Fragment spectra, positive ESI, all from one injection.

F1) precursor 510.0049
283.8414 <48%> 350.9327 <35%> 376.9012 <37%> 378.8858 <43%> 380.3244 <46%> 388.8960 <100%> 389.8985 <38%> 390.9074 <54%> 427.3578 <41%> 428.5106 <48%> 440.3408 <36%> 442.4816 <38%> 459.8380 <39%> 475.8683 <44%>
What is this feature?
Likely inorganic or metal-containing ion. tR 14.0 min.

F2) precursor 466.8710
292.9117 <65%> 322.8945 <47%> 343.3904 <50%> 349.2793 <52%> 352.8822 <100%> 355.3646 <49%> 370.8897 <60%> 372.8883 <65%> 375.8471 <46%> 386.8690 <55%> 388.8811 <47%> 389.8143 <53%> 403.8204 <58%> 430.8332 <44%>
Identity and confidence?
Likely inorganic or metal-containing ion. tR 14.0 min.

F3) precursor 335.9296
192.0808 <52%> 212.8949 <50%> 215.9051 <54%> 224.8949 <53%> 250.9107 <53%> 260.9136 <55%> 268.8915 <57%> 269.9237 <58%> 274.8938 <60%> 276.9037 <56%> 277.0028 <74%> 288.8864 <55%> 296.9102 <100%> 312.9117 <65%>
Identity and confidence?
Likely inorganic or metal-containing ion. tR 14.0 min.

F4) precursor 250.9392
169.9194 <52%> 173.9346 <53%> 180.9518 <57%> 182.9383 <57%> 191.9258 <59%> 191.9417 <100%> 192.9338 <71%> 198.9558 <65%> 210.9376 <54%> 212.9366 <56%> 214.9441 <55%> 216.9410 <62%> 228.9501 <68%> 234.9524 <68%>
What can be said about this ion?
Likely inorganic or metal-containing ion. tR 14.0 min.

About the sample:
Sample origin: Homo sapiens
Mass spectrometer: maXis
Study design: Mucus samples from cystic fibrosis patients (paired lung and sinus), non-CF sinusitis patients and healthy controls were profiled by LC-MS/MS. The design allows comparing sample site (lung vs sinus) within patients.
Preparation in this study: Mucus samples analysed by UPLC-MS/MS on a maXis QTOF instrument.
This injection: material: lung mucus (sputum)
Project: CF sinusitis samples
